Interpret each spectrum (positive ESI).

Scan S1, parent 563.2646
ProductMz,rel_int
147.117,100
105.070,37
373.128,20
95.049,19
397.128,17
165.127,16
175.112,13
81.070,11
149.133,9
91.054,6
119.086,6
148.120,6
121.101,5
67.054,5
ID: Candidate ion formulas, none certain: C33H39O8+ (score 0.86, explains 91%). If C33H39O8+: fragments: 397.128 C22H21O7+, 373.128 C20H21O7+, 175.112 C12H15O+, 165.127 C11H17O+, 149.133 C11H17+, 147.117 C11H15+, 121.101 C9H13+, 119.086 C9H11+, 105.070 C8H9+, 95.049 C6H7O+, 91.054 C7H7+, 81.070 C6H9+, 67.054 C5H7+. RT 380 s.

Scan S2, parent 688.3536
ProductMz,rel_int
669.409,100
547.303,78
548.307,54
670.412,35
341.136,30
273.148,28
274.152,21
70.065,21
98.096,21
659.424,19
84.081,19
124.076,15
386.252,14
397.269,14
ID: Low-mass fragments fit 124.076 C7H10NO+, 98.096 C6H12N+, 84.081 C5H10N+, 70.065 C4H8N+. Often a marker: 84.081 (lysine or pipecolate immonium), 70.065 (proline immonium); isomers are possible. RT 380 s.

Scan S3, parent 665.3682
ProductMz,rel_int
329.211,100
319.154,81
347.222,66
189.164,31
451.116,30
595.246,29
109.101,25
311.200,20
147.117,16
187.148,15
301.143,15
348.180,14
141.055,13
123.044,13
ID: Low-mass fragments fit 147.117 C11H15+, 141.055 C7H9O3+, 123.044 C7H7O2+, 109.101 C8H13+. RT 381 s.

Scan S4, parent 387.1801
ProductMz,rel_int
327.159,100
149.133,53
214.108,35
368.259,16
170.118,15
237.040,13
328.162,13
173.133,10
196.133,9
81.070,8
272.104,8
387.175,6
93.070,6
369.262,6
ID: Ion formula probably C22H27O6+. RT 402 s.
Peak assignments: 81.070 C6H9+; 93.070 C7H9+; 149.133 C11H17+; 173.133 C13H17+; 237.040 C11H9O6+; 327.159 C20H23O4+

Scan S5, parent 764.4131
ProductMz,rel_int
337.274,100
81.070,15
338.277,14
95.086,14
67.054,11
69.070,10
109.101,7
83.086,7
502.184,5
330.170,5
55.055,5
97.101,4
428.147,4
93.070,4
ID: Low-mass fragments fit 109.101 C8H13+, 95.086 C7H11+, 83.086 C6H11+, 81.070 C6H9+, 69.070 C5H9+, 67.054 C5H7+. RT 406 s.

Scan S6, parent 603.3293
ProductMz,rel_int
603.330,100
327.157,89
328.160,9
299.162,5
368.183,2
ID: Candidate ion formulas, none certain: C30H52O10P+ (score 0.42, explains 95%). RT 408 s.

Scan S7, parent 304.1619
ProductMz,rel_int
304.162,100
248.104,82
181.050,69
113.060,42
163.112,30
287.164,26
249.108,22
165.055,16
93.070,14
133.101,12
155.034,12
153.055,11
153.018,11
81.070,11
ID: Low-mass fragments fit 163.112 C11H15O+, 153.055 C8H9O3+, 133.101 C10H13+, 113.060 C6H9O2+, 93.070 C7H9+, 81.070 C6H9+. RT 414 s.

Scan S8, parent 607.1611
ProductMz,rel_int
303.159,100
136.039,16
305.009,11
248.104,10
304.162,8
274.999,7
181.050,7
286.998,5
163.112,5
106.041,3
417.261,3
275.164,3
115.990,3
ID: Low-mass fragments fit 163.112 C11H15O+. Candidate ion formulas, none certain: C23H31N2O17+ (score 0.22, explains 93%). RT 435 s.

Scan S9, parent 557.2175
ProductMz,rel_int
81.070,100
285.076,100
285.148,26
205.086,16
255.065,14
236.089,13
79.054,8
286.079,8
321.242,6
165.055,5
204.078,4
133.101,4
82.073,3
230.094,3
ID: Low-mass fragments fit 81.070 C6H9+, 79.054 C6H7+. RT 449 s.

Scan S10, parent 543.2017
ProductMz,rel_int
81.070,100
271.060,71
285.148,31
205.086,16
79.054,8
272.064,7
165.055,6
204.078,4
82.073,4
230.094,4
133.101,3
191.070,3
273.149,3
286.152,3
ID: Candidate ion formulas, none certain: C32H31O8+ (score 0.75, explains 84%). If C32H31O8+: fragments: 285.148 C18H21O3+, 271.060 C15H11O5+, 205.086 C12H13O3+, 165.055 C9H9O3+, 81.070 C6H9+, 79.054 C6H7+. RT 453 s.

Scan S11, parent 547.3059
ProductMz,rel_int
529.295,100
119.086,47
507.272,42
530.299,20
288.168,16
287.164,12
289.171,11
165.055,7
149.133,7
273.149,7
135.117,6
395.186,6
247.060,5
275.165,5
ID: Ion formula probably C34H43O6+. RT 455 s.
Peak assignments: 119.086 C9H11+; 135.117 C10H15+; 149.133 C11H17+; 165.055 C9H9O3+; 247.060 C13H11O5+; 273.149 C17H21O3+; 275.165 C17H23O3+; 287.164 C18H23O3+; 395.186 C24H27O5+; 529.295 C34H41O5+

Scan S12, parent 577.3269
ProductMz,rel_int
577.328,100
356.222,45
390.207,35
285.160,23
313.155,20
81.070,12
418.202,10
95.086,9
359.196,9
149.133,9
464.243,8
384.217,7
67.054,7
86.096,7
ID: Low-mass fragments fit 149.133 C11H17+, 95.086 C7H11+, 86.096 C5H12N+, 81.070 C6H9+, 67.054 C5H7+. Often a marker: 86.096 (leucine or isoleucine immonium); isomers are possible. Candidate ion formulas, none certain: C34H45N2O6+ (score 0.50, explains 100%). RT 456 s.

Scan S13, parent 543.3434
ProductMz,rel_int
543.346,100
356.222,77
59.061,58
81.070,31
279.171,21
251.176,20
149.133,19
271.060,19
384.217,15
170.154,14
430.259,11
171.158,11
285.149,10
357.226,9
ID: Ion formula probably C31H47N2O6+. Another ion of the same compound would help confirm this. RT 460 s.
Peak assignments: 59.061 C2H7N2+; 81.070 C6H9+; 149.133 C11H17+; 170.154 C10H20NO+; 251.176 C14H23N2O2+; 271.060 C15H11O5+; 279.171 C15H23N2O3+; 285.149 C18H21O3+; 356.222 C22H30NO3+; 384.217 C23H30NO4+; 430.259 C25H36NO5+; 543.346 C31H47N2O6+ (precursor)

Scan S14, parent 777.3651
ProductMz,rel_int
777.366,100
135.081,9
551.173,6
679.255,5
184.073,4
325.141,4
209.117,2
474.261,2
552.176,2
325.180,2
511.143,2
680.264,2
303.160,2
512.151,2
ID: Low-mass fragments fit 135.081 C9H11O+. RT 472 s.

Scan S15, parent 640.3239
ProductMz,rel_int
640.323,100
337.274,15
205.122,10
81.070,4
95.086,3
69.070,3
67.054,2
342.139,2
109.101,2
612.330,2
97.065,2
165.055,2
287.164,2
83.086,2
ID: Mass differences fit CO to 612.330. Candidate ion formulas, none certain: C32H51NO10P+ (score 0.54, explains 100%). If C32H51NO10P+: peaks explained: 612.330 C31H51NO9P+, 337.274 C21H37O3+, 287.164 C18H23O3+, 205.122 C13H17O2+, 165.055 C9H9O3+, 109.101 C8H13+, 97.065 C6H9O+, 95.086 C7H11+, 83.086 C6H11+, 81.070 C6H9+, 69.070 C5H9+, 67.054 C5H7+. RT 479 s.

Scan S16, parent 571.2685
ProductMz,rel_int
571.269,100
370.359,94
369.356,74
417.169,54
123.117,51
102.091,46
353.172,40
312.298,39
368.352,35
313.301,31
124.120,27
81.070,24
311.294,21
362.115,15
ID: Low-mass fragments fit 123.117 C9H15+, 102.091 C5H12NO+, 81.070 C6H9+. RT 489 s.

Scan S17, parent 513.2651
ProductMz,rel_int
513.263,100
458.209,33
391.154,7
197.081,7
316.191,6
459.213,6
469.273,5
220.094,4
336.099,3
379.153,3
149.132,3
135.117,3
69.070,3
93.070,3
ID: Low-mass fragments fit 149.132 C11H17+, 135.117 C10H15+, 93.070 C7H9+, 69.070 C5H9+. RT 490 s.

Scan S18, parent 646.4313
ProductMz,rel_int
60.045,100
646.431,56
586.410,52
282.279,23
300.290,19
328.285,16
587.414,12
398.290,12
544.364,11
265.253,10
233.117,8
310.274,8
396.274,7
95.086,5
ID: Mass differences fit C2H4O2 to 586.410. Candidate ion formulas, none certain: C37H60NO8+ (score 0.83, explains 95%). If C37H60NO8+: peaks explained: 586.410 C35H56NO6+, 544.364 C32H50NO6+, 398.290 C22H40NO5+, 396.274 C22H38NO5+, 328.285 C19H38NO3+, 310.274 C19H36NO2+, 300.290 C18H38NO2+, 282.279 C18H36NO+, 265.253 C18H33O+, 233.117 C14H17O3+, 95.086 C7H11+, 60.045 C2H6NO+. RT 493 s.

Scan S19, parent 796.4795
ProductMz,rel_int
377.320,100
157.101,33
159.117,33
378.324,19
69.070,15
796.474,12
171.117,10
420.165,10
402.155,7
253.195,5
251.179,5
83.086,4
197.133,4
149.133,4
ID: Low-mass fragments fit 171.117 C13H15+, 159.117 C12H15+, 157.101 C12H13+, 69.070 C5H9+. RT 498 s.

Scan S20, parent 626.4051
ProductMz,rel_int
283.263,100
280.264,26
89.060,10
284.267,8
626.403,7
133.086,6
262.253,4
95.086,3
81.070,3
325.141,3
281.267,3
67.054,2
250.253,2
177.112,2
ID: Candidate ion formulas, none certain: C37H56NO7+ (score 0.62, explains 86%). If C37H56NO7+: main product ions: 283.263 C18H35O2+, 280.264 C18H34NO+. RT 499 s.

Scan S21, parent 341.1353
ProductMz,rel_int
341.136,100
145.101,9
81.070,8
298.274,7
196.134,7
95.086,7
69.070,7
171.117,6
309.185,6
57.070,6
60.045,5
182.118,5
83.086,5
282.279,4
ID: Low-mass fragments fit 171.117 C13H15+, 145.101 C11H13+, 95.086 C7H11+, 83.086 C6H11+, 81.070 C6H9+, 69.070 C5H9+, 60.045 C2H6NO+, 57.070 C4H9+. RT 499 s.

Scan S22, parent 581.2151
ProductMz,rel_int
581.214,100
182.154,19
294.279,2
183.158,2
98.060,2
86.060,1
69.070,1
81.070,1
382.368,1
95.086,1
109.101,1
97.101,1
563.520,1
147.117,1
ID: Low-mass fragments fit 98.060 C5H8NO+, 86.060 C4H8NO+. RT 510 s.

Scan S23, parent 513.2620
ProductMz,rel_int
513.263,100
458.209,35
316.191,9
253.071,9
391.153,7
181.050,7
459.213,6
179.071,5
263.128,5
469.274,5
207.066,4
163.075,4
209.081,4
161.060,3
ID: Not annotated. RT 524 s.

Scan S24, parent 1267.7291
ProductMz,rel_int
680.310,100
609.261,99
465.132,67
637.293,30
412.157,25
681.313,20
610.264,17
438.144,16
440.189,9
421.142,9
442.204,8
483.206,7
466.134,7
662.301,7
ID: Ion formula probably C68H108NaO20+. Another ion of the same compound would help confirm this. Much of the strong signal is not assigned to this ion. RT 526 s.

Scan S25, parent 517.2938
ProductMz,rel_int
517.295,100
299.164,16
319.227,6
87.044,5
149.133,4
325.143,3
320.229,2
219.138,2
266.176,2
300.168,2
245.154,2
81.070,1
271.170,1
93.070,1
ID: Low-mass fragments fit 149.133 C11H17+, 93.070 C7H9+, 87.044 C4H7O2+, 81.070 C6H9+. Candidate ion formulas, none certain: C25H45N2O7S+ (score 0.19, explains 95%). RT 526 s.

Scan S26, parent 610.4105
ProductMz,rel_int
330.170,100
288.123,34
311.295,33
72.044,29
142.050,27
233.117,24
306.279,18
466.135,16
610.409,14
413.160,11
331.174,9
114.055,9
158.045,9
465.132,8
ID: Ion formula probably C37H56NO6+. RT 543 s.
Peak assignments: 72.044 C3H6NO+; 114.055 C5H8NO2+; 142.050 C6H8NO3+; 158.045 C6H8NO4+; 233.117 C14H17O3+; 288.123 C16H18NO4+; 306.279 C20H36NO+; 311.295 C20H39O2+; 330.170 C19H24NO4+; 610.409 C37H56NO6+ (precursor)

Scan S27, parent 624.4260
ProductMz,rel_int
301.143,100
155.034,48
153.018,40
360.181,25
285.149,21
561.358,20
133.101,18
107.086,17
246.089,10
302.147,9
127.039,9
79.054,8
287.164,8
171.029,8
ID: Candidate ion formulas, none certain: C38H58NO6+ (score 0.77, explains 96%). If C38H58NO6+: main product ions: 561.358 C36H49O5+, 360.181 C20H26NO5+, 301.143 C18H21O4+, 287.164 C18H23O3+, 285.149 C18H21O3+, 171.029 C7H7O5+, 155.034 C7H7O4+, 153.018 C7H5O4+, 133.101 C10H13+, 127.039 C6H7O3+, 107.086 C8H11+, 79.054 C6H7+. RT 544 s.

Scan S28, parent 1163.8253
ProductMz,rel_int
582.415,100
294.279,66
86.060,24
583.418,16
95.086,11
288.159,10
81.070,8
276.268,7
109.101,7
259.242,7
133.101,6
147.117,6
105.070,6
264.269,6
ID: Possibly a dimer of the ion at 582.415. Low-mass fragments fit 147.117 C11H15+, 133.101 C10H13+, 109.101 C8H13+, 105.070 C8H9+, 95.086 C7H11+, 86.060 C4H8NO+, 81.070 C6H9+. RT 546 s.

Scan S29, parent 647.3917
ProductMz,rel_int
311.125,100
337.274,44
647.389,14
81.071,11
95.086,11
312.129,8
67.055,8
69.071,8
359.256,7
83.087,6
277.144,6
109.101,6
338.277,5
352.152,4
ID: Low-mass fragments fit 109.101 C8H13+, 95.086 C7H11+. Candidate ion formulas, none certain: C38H56NaO7+ (score 0.10, explains 69%). RT 551 s.

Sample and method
Species: Alternaria
MS platform: Q Exactive
Sample: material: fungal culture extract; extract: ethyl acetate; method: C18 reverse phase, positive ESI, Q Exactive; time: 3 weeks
Data set: Chemical and Genetic Fungal Diversity
MassIVE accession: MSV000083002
